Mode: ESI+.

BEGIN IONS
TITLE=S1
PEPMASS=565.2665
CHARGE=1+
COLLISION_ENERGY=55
70.0660 13 C4H8N+
72.0815 3
79.9951 2
84.0815 13 C5H10N+
99.0922 2
127.0872 10 C6H11N2O+
139.0868 3
177.0697 2
178.0779 58 C14H10+•
179.0860 100 C14H11+
180.0891 13
304.8774 12
END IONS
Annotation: Best ion formula, uncertain: C30H37N4O7+. Another ion of the same compound would help confirm this. Estimated probability 0.61. It comes off at 456 s.

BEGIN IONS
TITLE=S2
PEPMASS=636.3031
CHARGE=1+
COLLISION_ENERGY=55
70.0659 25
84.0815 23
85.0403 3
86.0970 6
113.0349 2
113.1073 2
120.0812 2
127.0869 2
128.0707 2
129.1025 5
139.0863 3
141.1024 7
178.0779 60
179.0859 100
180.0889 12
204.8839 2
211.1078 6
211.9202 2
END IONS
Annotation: Fragments with one fitting formula: 141.1024 C7H13N2O+, 86.0970 C5H12N+, 84.0815 C5H10N+, 70.0659 C4H8N+. Often a marker: 84.0815 (lysine or pipecolate immonium), 70.0659 (proline immonium); isomers are possible. Formula candidates: C33H42N5O8+ (93% of fragment height). It comes off at 456 s.

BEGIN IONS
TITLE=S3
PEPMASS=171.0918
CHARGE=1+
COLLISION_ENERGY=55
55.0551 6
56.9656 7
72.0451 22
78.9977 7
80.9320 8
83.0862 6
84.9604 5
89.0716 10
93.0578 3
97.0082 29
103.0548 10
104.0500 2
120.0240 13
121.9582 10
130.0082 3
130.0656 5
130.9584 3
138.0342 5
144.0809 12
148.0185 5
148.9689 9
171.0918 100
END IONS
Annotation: Best ion formula, uncertain: C11H11N2+. The call may need more than this one scan. The spectrum may be mixed. It comes off at 457 s.

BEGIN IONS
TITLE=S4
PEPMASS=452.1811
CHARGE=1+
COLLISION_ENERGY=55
70.0659 23 C4H8N+
84.0814 3
110.0605 3
138.0343 5
149.0712 4
166.0979 3
178.0779 56 C14H10+•
179.0859 100 C14H11+
180.0891 18
184.1083 8 C8H14N3O2+
203.0972 4
231.0928 7 C16H11N2+
END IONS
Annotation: Best ion formula, uncertain: C24H26N3O6+. Estimated probability 0.66. It comes off at 457 s.

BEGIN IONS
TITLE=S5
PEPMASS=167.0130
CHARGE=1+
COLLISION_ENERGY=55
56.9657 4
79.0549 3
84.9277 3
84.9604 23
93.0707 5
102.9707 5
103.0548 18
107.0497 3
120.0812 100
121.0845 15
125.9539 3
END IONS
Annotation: No annotation. It comes off at 457 s.

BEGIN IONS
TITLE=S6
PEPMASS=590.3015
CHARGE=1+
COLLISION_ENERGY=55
72.0815 4
74.0244 2
102.0555 4
178.0779 43 C14H10+•
179.0857 100 C14H11+
180.0891 8
END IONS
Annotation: Best ion formula, uncertain: C37H40N3O4+. Estimated probability 0.68. It comes off at 458 s.
Chance of each structure for C37H39N3O4 [M+H]+: CN(CCCNC(=O)OCC1c2ccccc2-c2ccccc21)CCCNC(=O)OCC1c2ccccc2-c2ccccc21 (in silico) (0.09); O=C(NCCCCNCCCNC(=O)OCC1c2ccccc2-c2ccccc21)OCC1c2ccccc2-c2ccccc21 (in silico) (0.05); NCCCNCCCCN(C(=O)OCC1c2ccccc2-c2ccccc21)C(=O)OCC1c2ccccc2-c2ccccc21 (0.03); other (0.83)

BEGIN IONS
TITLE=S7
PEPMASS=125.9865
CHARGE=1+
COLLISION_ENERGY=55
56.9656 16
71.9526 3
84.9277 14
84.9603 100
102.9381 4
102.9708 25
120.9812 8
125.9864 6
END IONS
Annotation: Likely calcium adduct ion: CaC3H4NO2+. Estimated probability 0.65. It comes off at 458 s.

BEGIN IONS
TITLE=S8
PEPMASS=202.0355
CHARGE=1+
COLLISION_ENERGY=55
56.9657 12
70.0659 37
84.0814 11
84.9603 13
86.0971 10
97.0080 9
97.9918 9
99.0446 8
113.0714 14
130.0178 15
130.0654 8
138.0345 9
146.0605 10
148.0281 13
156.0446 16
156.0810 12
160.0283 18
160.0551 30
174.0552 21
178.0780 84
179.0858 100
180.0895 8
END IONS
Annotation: Fragments with one fitting formula: 99.0446 C5H7O2+. The spectrum may be mixed. It comes off at 459 s.

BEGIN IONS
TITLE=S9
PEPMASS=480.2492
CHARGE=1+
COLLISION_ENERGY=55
70.0659 3
82.0658 17 C5H8N+
84.0451 3
84.0814 15 C5H10N+
85.0403 2
86.0973 4
113.1079 2
141.1024 3
178.0779 53 C14H10+•
179.0858 100 C14H11+
180.0889 8
195.1496 4
202.1231 4
202.1351 4
223.1438 2
304.8689 5
END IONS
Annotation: Best ion formula, uncertain: C27H34N3O5+. Estimated probability 0.51. It comes off at 459 s.

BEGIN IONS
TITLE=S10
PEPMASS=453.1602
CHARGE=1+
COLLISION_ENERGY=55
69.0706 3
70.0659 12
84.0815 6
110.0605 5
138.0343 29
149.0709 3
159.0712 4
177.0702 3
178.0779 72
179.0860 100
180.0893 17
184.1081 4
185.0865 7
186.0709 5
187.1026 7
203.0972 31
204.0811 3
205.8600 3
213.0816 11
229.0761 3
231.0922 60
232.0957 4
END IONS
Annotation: Fragments with one fitting formula: 110.0605 C6H8NO+, 84.0815 C5H10N+, 70.0659 C4H8N+. It comes off at 460 s.

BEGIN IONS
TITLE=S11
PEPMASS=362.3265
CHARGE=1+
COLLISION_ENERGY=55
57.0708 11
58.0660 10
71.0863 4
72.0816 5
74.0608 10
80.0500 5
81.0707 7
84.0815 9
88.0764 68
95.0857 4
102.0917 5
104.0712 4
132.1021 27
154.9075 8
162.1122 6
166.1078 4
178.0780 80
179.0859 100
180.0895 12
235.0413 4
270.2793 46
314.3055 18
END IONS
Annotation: Best ion formula, uncertain: C20H44NO4+. It comes off at 461 s.

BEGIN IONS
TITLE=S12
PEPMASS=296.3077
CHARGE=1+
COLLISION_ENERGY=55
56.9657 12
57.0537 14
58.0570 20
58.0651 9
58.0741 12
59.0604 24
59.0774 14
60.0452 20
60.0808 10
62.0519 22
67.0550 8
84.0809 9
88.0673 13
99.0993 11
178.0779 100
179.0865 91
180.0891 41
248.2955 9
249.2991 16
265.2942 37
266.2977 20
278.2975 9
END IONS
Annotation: Losses from the precursor: CH2O to 266.2977. Fragments with one fitting formula: 84.0809 C5H10N+, 67.0550 C5H7+, 60.0808 C3H10N+, 59.0604 C2H7N2+, 58.0651 C3H8N+. It comes off at 461 s.

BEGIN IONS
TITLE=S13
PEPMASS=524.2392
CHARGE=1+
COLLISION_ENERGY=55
68.0502 6 C4H6N+
70.0659 6 C4H8N+
84.0815 7 C5H10N+
86.0607 23 C4H8NO+
86.0971 12 C5H12N+
126.0917 2
128.1071 4
132.0657 20 C5H10NO3+
178.0779 45 C14H10+•
179.0858 100 C14H11+
180.0892 11
304.8702 3
END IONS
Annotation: Best ion formula, uncertain: C28H34N3O7+. Likely class: Carboxylic acids and derivatives. Estimated probability 0.78. It comes off at 462 s.

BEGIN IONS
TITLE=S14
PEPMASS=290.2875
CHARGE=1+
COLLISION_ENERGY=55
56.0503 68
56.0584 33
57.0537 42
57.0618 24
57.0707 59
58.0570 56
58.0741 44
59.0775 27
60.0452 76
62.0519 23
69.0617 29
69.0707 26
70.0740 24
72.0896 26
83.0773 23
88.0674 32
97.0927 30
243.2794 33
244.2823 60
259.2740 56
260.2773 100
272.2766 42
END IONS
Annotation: Losses from the precursor: CH2O to 260.2773, CH2O2 to 244.2823. Fragments with one fitting formula: 69.0707 C5H9+. It comes off at 463 s.

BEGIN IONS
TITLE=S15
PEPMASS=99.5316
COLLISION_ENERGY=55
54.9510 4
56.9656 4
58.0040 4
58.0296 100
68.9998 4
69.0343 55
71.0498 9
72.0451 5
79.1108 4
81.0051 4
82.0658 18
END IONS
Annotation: Unassigned. The spectrum may be mixed. It comes off at 463 s.

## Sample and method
Species: Bacteroides thetaiotaomicron
Acquired on: Thermo Q-Exactive HF
Study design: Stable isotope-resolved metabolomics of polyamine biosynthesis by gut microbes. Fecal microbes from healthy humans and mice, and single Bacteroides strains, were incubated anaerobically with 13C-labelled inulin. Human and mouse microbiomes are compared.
Strain: ATCC 29148
Method: Fmoc-derivatization-LC-HRMS
Treatment: 13C-labelled inulin tracer
Time: 24 h
Material: microbial cells
Study: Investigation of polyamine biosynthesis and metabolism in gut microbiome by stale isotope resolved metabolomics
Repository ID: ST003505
